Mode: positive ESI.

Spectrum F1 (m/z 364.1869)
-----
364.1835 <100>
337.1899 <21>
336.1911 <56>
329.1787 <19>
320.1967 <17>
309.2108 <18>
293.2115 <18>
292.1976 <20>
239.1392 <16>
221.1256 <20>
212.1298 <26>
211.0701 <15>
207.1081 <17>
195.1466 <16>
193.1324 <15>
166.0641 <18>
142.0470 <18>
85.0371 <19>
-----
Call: Tentative composition C18H26N3O5+. A better scan would help confirm this. RT = 212 s.
Fragment ions: m/z 166.0641 C12H8N+ (C6H18N2O5 lost); m/z 193.1324 C11H17N2O+ (C7H9NO4 lost); m/z 195.1466 C11H19N2O+ (C7H7NO4 lost); m/z 211.0701 C9H11N2O4+ (C9H15NO lost); m/z 212.1298 C14H16N2+•; m/z 221.1256 C12H17N2O2+ (C6H9NO3 lost); m/z 239.1392 C12H19N2O3+ (C6H7NO2 lost); m/z 320.1967 C17H26N3O3+ (CO2 lost); m/z 336.1911 C17H26N3O4+ (CO lost); m/z 364.1835 precursor

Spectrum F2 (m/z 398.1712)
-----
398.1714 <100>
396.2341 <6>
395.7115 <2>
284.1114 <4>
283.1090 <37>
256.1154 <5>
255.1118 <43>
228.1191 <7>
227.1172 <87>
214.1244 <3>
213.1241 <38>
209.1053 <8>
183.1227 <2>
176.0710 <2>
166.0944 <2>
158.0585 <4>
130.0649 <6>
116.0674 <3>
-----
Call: C21H24N3O5+; most likely C21H23N3O5 as [M+H]+. No structure assigned. RT = 213 s.
Possible structures for C21H23N3O5 [M+H]+ (probability): O=C(Cc1c[nH]c2ccccc12)C(=O)N1CCCC1C(=O)N1CCCC1C(=O)O (in silico): 21%; none of these: 79%
Fragment ions: m/z 130.0649 C9H8N+; m/z 158.0585 C10H8NO+; m/z 209.1053 C14H13N2+ (C7H11NO5 lost); m/z 213.1241 C13H15N3+•; m/z 227.1172 C14H15N2O+ (C7H9NO4 lost); m/z 255.1118 C15H15N2O2+ (C6H9NO3 lost); m/z 283.1090 C19H13N3+•; m/z 398.1714 precursor

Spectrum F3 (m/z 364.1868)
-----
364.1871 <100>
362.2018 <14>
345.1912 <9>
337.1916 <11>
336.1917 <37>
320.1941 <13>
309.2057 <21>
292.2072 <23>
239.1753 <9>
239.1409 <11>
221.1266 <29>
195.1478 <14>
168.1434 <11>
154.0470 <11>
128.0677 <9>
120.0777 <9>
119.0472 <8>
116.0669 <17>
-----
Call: Composition C18H26N3O5+; not identified further. A better scan would help confirm this. RT = 213 s.
Fragment ions: m/z 195.1478 C11H19N2O+ (C7H7NO4 lost); m/z 221.1266 C12H17N2O2+ (C6H9NO3 lost); m/z 239.1409 C17H19O+ (CH7N3O4 lost); m/z 239.1753 C13H23N2O2+ (C5H3NO3 lost); m/z 320.1941 C17H26N3O3+ (CO2 lost); m/z 336.1917 C17H26N3O4+ (CO lost); m/z 364.1871 precursor

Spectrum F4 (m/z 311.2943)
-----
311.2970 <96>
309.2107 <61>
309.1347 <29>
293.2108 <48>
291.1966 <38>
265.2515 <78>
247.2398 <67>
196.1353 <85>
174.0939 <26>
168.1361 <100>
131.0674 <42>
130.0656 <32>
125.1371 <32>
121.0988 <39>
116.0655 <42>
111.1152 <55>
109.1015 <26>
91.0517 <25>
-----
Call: Losses from the precursor: C2H6O to 265.2515. Low-mass fragments fit 111.1152 C8H15+, 109.1015 C8H13+. No formula scored well. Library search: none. RT = 213 s

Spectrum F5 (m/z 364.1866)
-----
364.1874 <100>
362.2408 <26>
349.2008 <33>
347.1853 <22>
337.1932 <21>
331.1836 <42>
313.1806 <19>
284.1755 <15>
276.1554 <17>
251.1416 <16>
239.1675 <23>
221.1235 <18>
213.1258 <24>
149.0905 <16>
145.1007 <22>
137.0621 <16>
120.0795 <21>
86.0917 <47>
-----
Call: Composition C18H26N3O5+; not identified further. A better scan would help confirm this. RT = 218 s

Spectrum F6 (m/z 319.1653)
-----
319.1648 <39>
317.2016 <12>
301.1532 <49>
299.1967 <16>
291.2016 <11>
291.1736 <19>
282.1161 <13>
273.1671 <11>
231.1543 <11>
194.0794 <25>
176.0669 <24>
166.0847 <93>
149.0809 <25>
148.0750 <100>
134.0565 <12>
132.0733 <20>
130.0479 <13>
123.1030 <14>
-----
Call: C17H23N2O4+; most likely C17H22N2O4 as [M+H]+. No structure assigned. RT = 220 s.
Fragment ions: m/z 130.0479 C5H8NO3+ (C12H15NO lost); m/z 148.0750 C9H10NO+ (C8H13NO3 lost); m/z 166.0847 C9H12NO2+ (C8H11NO2 lost); m/z 194.0794 C10H12NO3+ (C7H11NO lost); m/z 301.1532 C17H21N2O3+ (H2O lost); m/z 319.1648 precursor

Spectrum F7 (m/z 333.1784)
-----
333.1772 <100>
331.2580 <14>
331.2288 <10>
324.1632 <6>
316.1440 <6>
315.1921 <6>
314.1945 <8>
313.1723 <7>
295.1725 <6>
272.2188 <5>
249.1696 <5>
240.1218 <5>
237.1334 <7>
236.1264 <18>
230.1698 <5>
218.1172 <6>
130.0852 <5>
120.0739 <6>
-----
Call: Tentative composition C16H26N2NaO4+. A better scan would help confirm this. RT = 220 s

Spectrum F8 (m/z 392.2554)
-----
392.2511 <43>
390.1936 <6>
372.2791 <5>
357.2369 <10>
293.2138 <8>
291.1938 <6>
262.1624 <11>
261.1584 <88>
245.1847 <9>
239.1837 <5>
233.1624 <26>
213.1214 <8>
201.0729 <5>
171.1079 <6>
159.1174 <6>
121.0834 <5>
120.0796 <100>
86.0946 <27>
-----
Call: [M+H]+ of C21H33N3O4; a weak lead is Phe-Leu-Leu, CC(C)CC(NC(=O)C(CC(C)C)NC(=O)C(N)Cc1ccccc1)C(=O)O or something close to it. Likely class: Polypeptides. RT = 220 s.
Possible structures for C21H33N3O4 [M+H]+ (probability): Phe-Leu-Leu, CC(C)CC(NC(=O)C(CC(C)C)NC(=O)C(N)Cc1ccccc1)C(=O)O: 9%; Phe-Ile-Leu, CCC(C)C(NC(=O)C(N)Cc1ccccc1)C(=O)NC(CC(C)C)C(=O)O: 3%; none of these: 88%
Fragment ions: m/z 86.0946 C5H12N+; m/z 120.0796 C8H10N+; m/z 213.1214 C10H17N2O3+ (C11H17NO lost); m/z 233.1624 C14H21N2O+ (C7H13NO3 lost); m/z 245.1847 C12H25N2O3+ (C9H9NO lost); m/z 261.1584 C15H21N2O2+ (C6H13NO2 lost); m/z 291.1938 C18H27O3+ (C3H7N3O lost); m/z 357.2369 C21H31N3O2+•; m/z 392.2511 precursor

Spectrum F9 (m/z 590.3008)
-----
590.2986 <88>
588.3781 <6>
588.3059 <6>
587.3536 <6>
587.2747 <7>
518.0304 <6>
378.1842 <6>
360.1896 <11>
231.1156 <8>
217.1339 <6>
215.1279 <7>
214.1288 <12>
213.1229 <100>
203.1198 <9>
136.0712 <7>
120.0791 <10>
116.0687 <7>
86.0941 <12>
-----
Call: C29H44N5O6S+; most likely C29H43N5O6S as [M+H]+. No structure assigned. Likely class: Polypeptides. A better scan would help confirm this. RT = 220 s.
Possible structures for C29H43N5O6S [M+H]+ (probability): CSCCC(NC(=O)C(N)C(C)C)C(=O)NC(Cc1ccccc1)C(=O)N1CCCC1C(=O)N1CCCC1C(=O)O (in silico): 16%; none of these: 84%
Fragment ions: m/z 120.0791 C8H10N+; m/z 136.0712 C3H10N3O3+; m/z 203.1198 C9H19N2OS+; m/z 213.1229 C10H17N2O3+; m/z 590.2986 precursor

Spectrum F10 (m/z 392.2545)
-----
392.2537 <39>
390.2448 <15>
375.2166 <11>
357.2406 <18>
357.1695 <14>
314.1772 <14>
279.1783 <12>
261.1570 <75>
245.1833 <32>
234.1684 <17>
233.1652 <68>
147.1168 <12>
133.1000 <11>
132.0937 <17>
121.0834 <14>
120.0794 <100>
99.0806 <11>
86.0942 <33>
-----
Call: [M+H]+ of C21H33N3O4; a weak lead is Phe-Leu-Leu, CC(C)CC(NC(=O)C(CC(C)C)NC(=O)C(N)Cc1ccccc1)C(=O)O or something close to it. Likely class: Polypeptides. RT = 221 s.
Possible structures for C21H33N3O4 [M+H]+ (probability): Phe-Leu-Leu, CC(C)CC(NC(=O)C(CC(C)C)NC(=O)C(N)Cc1ccccc1)C(=O)O: 8%; Phe-Ile-Leu, CCC(C)C(NC(=O)C(N)Cc1ccccc1)C(=O)NC(CC(C)C)C(=O)O: 5%; Phe-Leu-Ile, CCC(C)C(NC(=O)C(CC(C)C)NC(=O)C(N)Cc1ccccc1)C(=O)O: 3%; none of these: 84%
Fragment ions: m/z 99.0806 C6H11O+; m/z 120.0794 C8H10N+; m/z 132.0937 C10H12+•; m/z 133.1000 C10H13+; m/z 147.1168 C11H15+; m/z 233.1652 C14H21N2O+ (C7H13NO3 lost); m/z 245.1833 C12H25N2O3+ (C9H9NO lost); m/z 261.1570 C15H21N2O2+ (C6H13NO2 lost); m/z 357.2406 C21H31N3O2+•; m/z 392.2537 precursor

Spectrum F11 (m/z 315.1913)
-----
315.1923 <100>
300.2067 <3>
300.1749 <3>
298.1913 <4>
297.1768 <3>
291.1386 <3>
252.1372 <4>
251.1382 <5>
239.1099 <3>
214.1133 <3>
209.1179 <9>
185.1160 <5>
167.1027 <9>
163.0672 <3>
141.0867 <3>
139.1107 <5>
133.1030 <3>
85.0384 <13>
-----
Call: Tentative formulas, best first: C15H27N2O5+ 0.64. If right, neutral C15H26N2O5, [M+H]+. Under C15H27N2O5+: peaks explained: 297.1768 C15H25N2O4+, 251.1382 C13H19N2O3+, 185.1160 C10H17O3+, 167.1027 C5H15N2O4+, 139.1107 C9H15O+, 85.0384 C3H5N2O+. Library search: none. RT = 224 s

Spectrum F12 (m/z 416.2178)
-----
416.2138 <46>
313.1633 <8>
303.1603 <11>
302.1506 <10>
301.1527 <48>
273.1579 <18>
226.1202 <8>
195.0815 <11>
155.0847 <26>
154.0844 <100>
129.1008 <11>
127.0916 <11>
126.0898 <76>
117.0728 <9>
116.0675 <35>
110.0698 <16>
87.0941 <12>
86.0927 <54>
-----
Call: Tentative composition C22H30N3O5+. RT = 225 s.
Fragment ions: m/z 110.0698 C5H8N3+; m/z 126.0898 C7H12NO+; m/z 129.1008 C6H13N2O+; m/z 154.0844 C8H12NO2+; m/z 155.0847 C12H11+; m/z 226.1202 C15H16NO+ (C7H14N2O4 lost); m/z 273.1579 C16H21N2O2+ (C6H9NO3 lost); m/z 301.1527 C17H21N2O3+ (C5H9NO2 lost); m/z 302.1506 C21H20NO+ (CH10N2O4 lost); m/z 303.1603 C21H21NO+•; m/z 416.2138 precursor

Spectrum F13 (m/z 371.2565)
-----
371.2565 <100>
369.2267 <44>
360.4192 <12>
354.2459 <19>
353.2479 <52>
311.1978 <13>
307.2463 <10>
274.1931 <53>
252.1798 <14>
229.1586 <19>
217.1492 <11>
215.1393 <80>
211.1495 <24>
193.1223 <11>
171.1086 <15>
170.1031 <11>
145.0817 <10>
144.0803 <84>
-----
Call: Composition C24H35O3+; not identified further. A better scan would help confirm this. RT = 226 s

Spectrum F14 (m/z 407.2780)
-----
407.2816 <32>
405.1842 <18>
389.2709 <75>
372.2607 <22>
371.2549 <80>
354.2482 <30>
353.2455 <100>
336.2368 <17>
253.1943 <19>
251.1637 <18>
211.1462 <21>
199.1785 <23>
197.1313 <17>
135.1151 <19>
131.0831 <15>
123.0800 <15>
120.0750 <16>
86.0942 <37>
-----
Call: Composition C24H39O5+; not identified further. RT = 227 s

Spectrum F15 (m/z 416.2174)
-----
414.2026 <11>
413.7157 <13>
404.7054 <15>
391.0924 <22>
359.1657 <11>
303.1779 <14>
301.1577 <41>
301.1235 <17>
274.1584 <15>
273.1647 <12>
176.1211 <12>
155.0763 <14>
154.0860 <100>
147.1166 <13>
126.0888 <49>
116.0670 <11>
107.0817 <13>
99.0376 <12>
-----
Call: C22H30N3O5+; most likely C22H29N3O5 as [M+H]+. No structure assigned. A better scan would help confirm this. RT = 228 s.
Fragment ions: m/z 107.0817 C3H11N2O2+; m/z 147.1166 C11H15+; m/z 154.0860 C8H12NO2+; m/z 274.1584 C20H20N+ (C2H10N2O5 lost); m/z 301.1577 C20H19N3+•

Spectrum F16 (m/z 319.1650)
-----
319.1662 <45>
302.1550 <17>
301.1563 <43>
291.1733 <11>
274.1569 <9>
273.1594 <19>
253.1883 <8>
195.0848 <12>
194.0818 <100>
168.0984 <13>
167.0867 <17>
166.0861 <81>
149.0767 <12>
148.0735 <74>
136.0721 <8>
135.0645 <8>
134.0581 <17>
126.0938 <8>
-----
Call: Composition C17H23N2O4+; not identified further. A better scan would help confirm this. RT = 229 s

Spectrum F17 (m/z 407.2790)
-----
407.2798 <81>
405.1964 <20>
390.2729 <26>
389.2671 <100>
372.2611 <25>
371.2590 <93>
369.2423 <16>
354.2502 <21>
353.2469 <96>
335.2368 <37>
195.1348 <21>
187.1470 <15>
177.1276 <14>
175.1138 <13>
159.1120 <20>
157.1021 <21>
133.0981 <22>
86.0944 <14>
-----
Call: Composition C24H39O5+; not identified further. RT = 229 s

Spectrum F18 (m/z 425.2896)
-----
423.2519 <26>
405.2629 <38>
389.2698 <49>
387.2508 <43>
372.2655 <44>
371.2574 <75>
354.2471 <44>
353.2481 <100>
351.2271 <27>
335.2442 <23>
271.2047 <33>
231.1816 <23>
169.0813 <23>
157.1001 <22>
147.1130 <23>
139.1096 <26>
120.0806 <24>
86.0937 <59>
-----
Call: Losses from the precursor: 3 H2O to 371.2574. Low-mass fragments fit 157.1001 C12H13+, 120.0806 C8H10N+. Possible markers: 120.0806 (phenylalanine immonium). No formula scored well. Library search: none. RT = 229 s

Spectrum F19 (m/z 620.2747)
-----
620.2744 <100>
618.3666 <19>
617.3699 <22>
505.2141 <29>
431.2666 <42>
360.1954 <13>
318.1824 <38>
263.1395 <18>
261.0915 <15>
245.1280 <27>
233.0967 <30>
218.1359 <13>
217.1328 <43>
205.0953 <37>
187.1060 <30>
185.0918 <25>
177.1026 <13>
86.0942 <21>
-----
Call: C29H42N5O8S+; most likely C29H41N5O8S as [M+H]+. No structure assigned. Likely class: Polypeptides. A better scan would help confirm this. RT = 231 s.
Possible structures for C29H41N5O8S [M+H]+ (probability): CSCCC(NC(=O)C(N)CCC(=O)O)C(=O)N1CCCC1C(=O)NC(Cc1ccccc1)C(=O)N1CCCC1C(=O)O (in silico): 21%; none of these: 79%
Fragment ions: m/z 185.0918 C8H13N2O3+; m/z 187.1060 C8H15N2O3+; m/z 205.0953 C11H13N2O2+; m/z 217.1328 C13H17N2O+; m/z 245.1280 C14H17N2O2+; m/z 620.2744 precursor

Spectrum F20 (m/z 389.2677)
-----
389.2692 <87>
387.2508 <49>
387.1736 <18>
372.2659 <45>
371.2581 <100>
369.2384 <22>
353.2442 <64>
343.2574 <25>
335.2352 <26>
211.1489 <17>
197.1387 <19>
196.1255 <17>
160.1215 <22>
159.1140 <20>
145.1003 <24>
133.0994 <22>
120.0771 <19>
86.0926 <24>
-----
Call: [M+H]+ of C24H36O4; a weak lead is 3,12-Diketocholanic acid, CC(CCC(=O)O)C1CCC2C3CCC4CC(=O)CCC4(C)C3CC(=O)C12C or something close to it. RT = 231 s

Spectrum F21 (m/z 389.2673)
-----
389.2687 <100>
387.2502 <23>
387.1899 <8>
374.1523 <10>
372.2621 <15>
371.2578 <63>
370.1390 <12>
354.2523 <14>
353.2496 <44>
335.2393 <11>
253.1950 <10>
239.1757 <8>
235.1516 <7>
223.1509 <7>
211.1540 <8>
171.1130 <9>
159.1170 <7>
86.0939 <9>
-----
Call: C24H37O4+; most likely C24H36O4 as [M+H]+. No structure assigned. RT = 232 s

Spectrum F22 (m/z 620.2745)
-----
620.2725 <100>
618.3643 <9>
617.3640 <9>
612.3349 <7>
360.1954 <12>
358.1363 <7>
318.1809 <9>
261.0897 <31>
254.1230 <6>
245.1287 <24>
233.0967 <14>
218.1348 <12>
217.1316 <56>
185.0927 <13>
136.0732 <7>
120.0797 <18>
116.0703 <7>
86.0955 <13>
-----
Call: C29H42N5O8S+; most likely C29H41N5O8S as [M+H]+. No structure assigned. Likely class: Polypeptides. A better scan would help confirm this. RT = 232 s.
Possible structures for C29H41N5O8S [M+H]+ (probability): CSCCC(NC(=O)C(N)CCC(=O)O)C(=O)N1CCCC1C(=O)NC(Cc1ccccc1)C(=O)N1CCCC1C(=O)O (in silico): 19%; none of these: 81%
Fragment ions: m/z 86.0955 C5H12N+; m/z 116.0703 C5H10NO2+; m/z 120.0797 C8H10N+; m/z 185.0927 C11H11N3+•; m/z 217.1316 C13H17N2O+; m/z 620.2725 precursor

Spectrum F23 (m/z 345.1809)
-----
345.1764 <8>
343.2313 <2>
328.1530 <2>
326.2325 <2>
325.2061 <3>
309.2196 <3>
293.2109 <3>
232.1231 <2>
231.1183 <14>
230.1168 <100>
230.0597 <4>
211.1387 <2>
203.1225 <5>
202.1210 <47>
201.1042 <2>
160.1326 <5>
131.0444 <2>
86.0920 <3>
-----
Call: C19H25N2O4+; most likely C19H24N2O4 as [M+H]+. No structure assigned. RT = 235 s.
Possible structures for C19H24N2O4 [M+H]+ (probability): CC(C)C(NC(=O)C=Cc1ccccc1)C(=O)N1CCCC1C(=O)O: 16%; O=C(O)C1CCCN1C(=O)C1CCCN1C(=O)CCc1ccccc1 (in silico): 7%; none of these: 77%
Fragment ions: m/z 160.1326 C8H18NO2+ (C11H7NO2 lost); m/z 202.1210 C13H16NO+ (C6H9NO3 lost); m/z 230.1168 C14H16NO2+ (C5H9NO2 lost); m/z 345.1764 precursor

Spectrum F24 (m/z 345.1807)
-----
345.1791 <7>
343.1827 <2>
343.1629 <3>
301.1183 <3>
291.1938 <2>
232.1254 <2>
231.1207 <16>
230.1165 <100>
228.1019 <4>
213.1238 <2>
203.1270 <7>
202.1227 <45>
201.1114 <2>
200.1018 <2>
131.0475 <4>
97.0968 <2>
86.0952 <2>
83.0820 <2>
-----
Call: C19H25N2O4+; most likely C19H24N2O4 as [M+H]+. No structure assigned. RT = 236 s.
Possible structures for C19H24N2O4 [M+H]+ (probability): CC(C)C(NC(=O)C=Cc1ccccc1)C(=O)N1CCCC1C(=O)O: 16%; O=C(O)C1CCCN1C(=O)C1CCCN1C(=O)CCc1ccccc1 (in silico): 7%; none of these: 77%
Fragment ions: m/z 202.1227 C13H16NO+ (C6H9NO3 lost); m/z 228.1019 C14H14NO2+ (C5H11NO2 lost); m/z 230.1165 C14H16NO2+ (C5H9NO2 lost); m/z 345.1791 precursor

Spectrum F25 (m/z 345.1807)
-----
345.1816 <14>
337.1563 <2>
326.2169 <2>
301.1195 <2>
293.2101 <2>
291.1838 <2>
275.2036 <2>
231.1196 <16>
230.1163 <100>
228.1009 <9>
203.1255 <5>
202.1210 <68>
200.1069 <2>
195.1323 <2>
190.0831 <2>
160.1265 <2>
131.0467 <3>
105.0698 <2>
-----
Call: C19H25N2O4+; most likely C19H24N2O4 as [M+H]+. No structure assigned. RT = 237 s.
Possible structures for C19H24N2O4 [M+H]+ (probability): CC(C)C(NC(=O)C=Cc1ccccc1)C(=O)N1CCCC1C(=O)O: 16%; O=C(O)C1CCCN1C(=O)C1CCCN1C(=O)CCc1ccccc1 (in silico): 7%; none of these: 77%
Fragment ions: m/z 202.1210 C13H16NO+ (C6H9NO3 lost); m/z 228.1009 C14H14NO2+ (C5H11NO2 lost); m/z 230.1163 C14H16NO2+ (C5H9NO2 lost); m/z 345.1816 precursor

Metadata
Organism or sample type: Mus musculus
MS platform: maXis
This injection: method: reverse phase C18, ESI positive, maXis Impact HD; treatment: high-fat diet; strain: C57Bl/6; time: 11 months; genotype: Iga knockout; material: feces; antibiotics: none; health: NASH, HCC, no IgA; extract: ethanol-water (9:1)
Project: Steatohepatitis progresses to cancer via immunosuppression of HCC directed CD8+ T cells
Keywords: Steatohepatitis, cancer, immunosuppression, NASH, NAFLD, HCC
